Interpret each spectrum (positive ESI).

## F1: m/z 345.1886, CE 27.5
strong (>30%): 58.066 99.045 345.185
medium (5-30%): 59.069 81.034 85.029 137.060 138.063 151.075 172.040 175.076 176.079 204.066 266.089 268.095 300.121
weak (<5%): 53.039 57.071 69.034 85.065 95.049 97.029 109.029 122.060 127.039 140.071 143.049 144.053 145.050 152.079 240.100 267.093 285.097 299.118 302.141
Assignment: Small ions: 140.071 C7H10NO2+, 127.039 C6H7O3+, 122.060 C7H8NO+, 99.045 C5H7O2+, 97.029 C5H5O2+, 85.029 C4H5O2+, 81.034 C5H5O+. No formula scored well. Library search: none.

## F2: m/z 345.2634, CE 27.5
strong (>30%): 57.071 [C4H9+] 67.055 [C5H7+] 69.071 [C5H9+] 71.086 [C5H11+] 81.071 [C6H9+] 83.086 [C6H11+] 95.086 [C7H11+] 271.226 [C16H31O3+ loss of C3H6O2] 327.253 [C19H35O4+ loss of H2O] 345.264 [C19H37O5+ (precursor)]
medium (5-30%): 55.055 [C4H7+] 57.034 [C3H5O+] 79.055 [C6H7+] 85.066 [C5H9O+] 93.070 [C7H9+] 97.102 [C7H13+] 99.081 [C6H11O+] 105.070 [C8H9+] 107.086 [C8H11+] 109.102 [C8H13+] 121.101 [C9H13+] 123.117 [C9H15+] 133.101 [C10H13+] 135.117 [C10H15+] 147.117 [C11H15+] 161.132 [C12H17+] 191.070 217.195 [C16H25+] 235.206 [C16H27O+] 313.108
weak (<5%): 111.117 [C8H15+] 119.086 [C9H11+] 137.097 [C9H13O+] 137.132 [C10H17+] 253.216 [C16H29O2+ loss of C3H8O3] 330.108
Assignment: A weak lead: MG 16:1;O, C19H36O5, [M+H]+. Confidence 0.64.

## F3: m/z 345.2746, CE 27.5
strong (>30%): 55.055 [C4H7+] 57.071 [C4H9+] 67.055 [C5H7+] 69.071 [C5H9+] 71.086 [C5H11+] 81.071 [C6H9+] 83.086 [C6H11+] 95.086 [C7H11+] 97.102 [C7H13+] 99.081 [C6H11O+] 109.102 [C8H13+] 121.101 [C9H13+] 210.149 299.259 345.275 [C18H37N2O4+ (precursor)]
medium (5-30%): 71.050 [C4H7O+] 85.065 [C5H9O+] 93.070 [C7H9+] 97.065 [C6H9O+] 98.073 107.086 [C8H11+] 111.081 [C7H11O+] 111.117 [C8H15+] 119.086 [C9H11+] 123.117 [C9H15+] 133.101 [C10H13+] 135.117 [C10H15+] 147.117 [C11H15+] 149.132 [C11H17+] 161.132 [C12H17+] 175.148 [C13H19+] 227.175 [C12H23N2O2+] 245.226 263.237 279.231 298.275
Assignment: Ion formula probably C18H37N2O4+. Confidence 0.86.

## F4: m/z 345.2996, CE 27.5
strong (>30%): 57.071 [C4H9+] 71.086 [C5H11+] 85.102 [C6H13+] 95.086 [C7H11+] 253.252 [C17H33O+ loss of C3H8O3] 327.289 [C20H39O3+ loss of H2O]
medium (5-30%): 55.055 [C4H7+] 67.055 [C5H7+] 69.071 [C5H9+] 81.071 [C6H9+] 83.086 [C6H11+] 97.102 [C7H13+] 109.102 [C8H13+] 123.117 [C9H15+]
weak (<5%): 53.003 75.045 111.117 137.133 178.183 235.242 239.070 282.277
Assignment: Probably MG 17:0, C20H40O4, as [M+H]+. Confidence 0.78.

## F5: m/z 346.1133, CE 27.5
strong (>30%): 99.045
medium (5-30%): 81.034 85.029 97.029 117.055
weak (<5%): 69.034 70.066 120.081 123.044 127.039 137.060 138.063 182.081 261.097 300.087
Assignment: Formula candidates: C14H20NO9+ (score 0.77, explains 73%). If C14H20NO9+: fragment formulas: 123.044 C7H7O2+, 117.055 C5H9O3+, 99.045 C5H7O2+, 97.029 C5H5O2+, 85.029 C4H5O2+, 81.034 C5H5O+, 69.034 C4H5O+. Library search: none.

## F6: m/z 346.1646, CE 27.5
strong (>30%): 346.165 [C19H24NO5+ (precursor)]
medium (5-30%): 58.066 [C3H8N+] 137.060 [C8H9O2+] 169.049 [C8H9O4+] 177.078 [C10H11NO2+•] 178.086 [C10H12NO2+] 245.104 [C14H15NO3+•] 255.102 [C16H15O3+ loss of C3H9NO2] 314.102
weak (<5%): 52.929 70.066 [C4H8N+] 107.050 121.029 [C7H5O2+] 138.063 150.092 [C9H12NO+] 158.192 160.053 176.071 [C10H10NO2+] 179.093 181.064 [C13H9O+] 195.081 [C14H11O+] 205.109 213.091 [C14H13O2+] 216.102 [C13H14NO2+] 223.076 226.907 231.103 244.096 [C14H14NO3+] 248.137 257.080 [C15H13O4+ loss of C4H11NO] 258.111 260.128 [C15H18NO3+ loss of C4H6O2] 283.097 [C17H15O4+ loss of C2H9NO] 328.120 331.105
Assignment: Ion formula probably C19H24NO5+. Confidence 0.60.

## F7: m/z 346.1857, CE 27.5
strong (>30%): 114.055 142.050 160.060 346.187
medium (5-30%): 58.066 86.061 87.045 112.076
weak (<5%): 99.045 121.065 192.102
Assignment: Small ions: 142.050 C6H8NO3+, 114.055 C5H8NO2+, 112.076 C6H10NO+, 87.045 C4H7O2+, 86.061 C4H8NO+. No formula scored well. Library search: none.

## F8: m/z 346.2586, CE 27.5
strong (>30%): 60.045 [C2H6NO+] 275.201 [C18H27O2+ loss of H9NO3] 346.258 [C18H36NO5+ (precursor)]
medium (5-30%): 67.055 [C5H7+] 81.071 [C6H9+] 93.071 [C7H9+] 95.086 [C7H11+] 97.102 [C7H13+] 105.070 [C8H9+] 107.086 [C8H11+] 109.102 [C8H13+] 119.086 [C9H11+] 121.065 [C8H9O+] 121.101 [C9H13+] 133.101 [C10H13+] 145.101 [C11H13+] 160.133 [C8H18NO2+] 173.117 [C9H17O3+] 249.184 [C16H25O2+ loss of C2H11NO3] 293.210 311.221
weak (<5%): 69.071 79.055 83.086 86.097 99.081 111.081 125.096 131.086 135.117 137.096 149.096 155.107 211.132 213.163 232.155
Assignment: Ion formula probably C18H36NO5+. Confidence 0.70.

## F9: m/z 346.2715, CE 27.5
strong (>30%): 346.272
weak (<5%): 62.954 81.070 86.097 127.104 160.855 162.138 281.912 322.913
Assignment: Small ions: 86.097 C5H12N+, 81.070 C6H9+. No formula scored well. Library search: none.

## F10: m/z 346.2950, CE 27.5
strong (>30%): 88.076 [C4H10NO+] 298.310 346.294 [C19H40NO4+ (precursor)]
medium (5-30%): 55.055 [C4H7+] 56.051 57.071 [C4H9+] 58.066 [C3H8N+] 67.055 [C5H7+] 69.071 [C5H9+] 71.086 [C5H11+] 74.061 [C3H8NO+] 81.071 [C6H9+] 83.086 [C6H11+] 93.070 [C7H9+] 95.086 [C7H11+] 97.102 [C7H13+] 107.086 [C8H11+] 109.102 [C8H13+] 118.087 [C5H12NO2+] 121.101 [C9H13+] 122.082 [C4H12NO3+] 123.117 [C9H15+] 135.116 [C10H15+] 219.211 [C16H27+] 237.221 [C16H29O+] 254.249 [C16H32NO+ loss of C3H8O3] 328.321
weak (<5%): 60.045 79.055 85.102 97.065 149.133 311.257
Assignment: Ion formula probably C19H40NO4+. Confidence 0.84.

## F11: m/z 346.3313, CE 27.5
strong (>30%): 284.295 [C18H38NO+ loss of C2H6O2] 346.332 [C20H44NO3+ (precursor)]
medium (5-30%): 70.066 [C4H8N+] 88.076 [C4H10NO+] 102.092 [C5H12NO+]
weak (<5%): 57.071 [C4H9+] 60.045 [C2H6NO+] 71.086 [C5H11+] 85.102 328.284 328.321 [C20H42NO2+ loss of H2O]
Assignment: Tentatively 2-[2-(2-hydroxyethoxy)ethyl-tetradecylamino]ethanol, CCCCCCCCCCCCCCN(CCO)CCOCCO or a related isomer (C20H43NO3, [M+H]+). Confidence 0.53.
Chance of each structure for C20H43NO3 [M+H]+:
2-[2-(2-hydroxyethoxy)ethyl-tetradecylamino]ethanol, CCCCCCCCCCCCCCN(CCO)CCOCCO, p=0.53
not listed, p=0.47

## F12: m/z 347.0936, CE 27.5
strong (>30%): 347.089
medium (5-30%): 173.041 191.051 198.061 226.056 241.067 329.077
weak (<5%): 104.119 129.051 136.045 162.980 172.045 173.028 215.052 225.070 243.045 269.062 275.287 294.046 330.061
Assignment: Mass differences fit C5H8O4 to 215.052. Small ions: 104.119 C4H14N3+. No formula scored well. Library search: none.

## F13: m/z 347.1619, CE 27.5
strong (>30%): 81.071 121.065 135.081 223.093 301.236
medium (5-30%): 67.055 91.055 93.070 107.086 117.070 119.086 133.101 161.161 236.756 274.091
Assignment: Small ions: 135.081 C9H11O+, 133.101 C10H13+, 121.065 C8H9O+, 119.086 C9H11+, 117.070 C9H9+, 107.086 C8H11+, 93.070 C7H9+, 91.055 C7H7+, 81.071 C6H9+. No formula scored well. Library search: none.

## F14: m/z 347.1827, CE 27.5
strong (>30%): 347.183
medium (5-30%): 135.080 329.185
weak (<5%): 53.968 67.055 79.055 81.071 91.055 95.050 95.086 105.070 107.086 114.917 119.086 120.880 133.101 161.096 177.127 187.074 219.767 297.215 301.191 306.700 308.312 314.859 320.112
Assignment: Small ions: 135.080 C9H11O+, 133.101 C10H13+, 119.086 C9H11+, 107.086 C8H11+, 105.070 C8H9+, 95.086 C7H11+, 95.050 C6H7O+, 91.055 C7H7+, 81.071 C6H9+, 79.055 C6H7+, 67.055 C5H7+. No formula scored well. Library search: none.

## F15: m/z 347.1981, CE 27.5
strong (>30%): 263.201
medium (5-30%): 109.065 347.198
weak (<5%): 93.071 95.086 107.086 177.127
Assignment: Small ions: 109.065 C7H9O+. Formula candidates: C17H32O5P+ (score 0.36, explains 81%); C22H28NaO2+ (score 0.09, explains 81%). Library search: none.

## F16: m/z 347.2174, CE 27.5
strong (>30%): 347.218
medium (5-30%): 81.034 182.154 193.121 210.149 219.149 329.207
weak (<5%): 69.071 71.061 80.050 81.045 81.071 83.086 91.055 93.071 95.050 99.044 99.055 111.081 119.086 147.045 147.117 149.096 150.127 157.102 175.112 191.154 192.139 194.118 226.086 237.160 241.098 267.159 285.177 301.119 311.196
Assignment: Mass differences fit H2O to 329.207, 2 H2O to 311.196. Small ions: 157.102 C12H13+, 150.127 C10H16N+, 149.096 C10H13O+, 147.117 C11H15+, 119.086 C9H11+, 111.081 C7H11O+, 99.055 C4H7N2O+, 99.044 C5H7O2+, 95.050 C6H7O+, 93.071 C7H9+, 91.055 C7H7+, 83.086 C6H11+, 81.071 C6H9+, 81.045 C4H5N2+, 81.034 C5H5O+, 80.050 C5H6N+, 69.071 C5H9+. No formula scored well. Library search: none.

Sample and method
Source given for the study: Coptis chinensis
Acquired on: Q Exactive
Dataset: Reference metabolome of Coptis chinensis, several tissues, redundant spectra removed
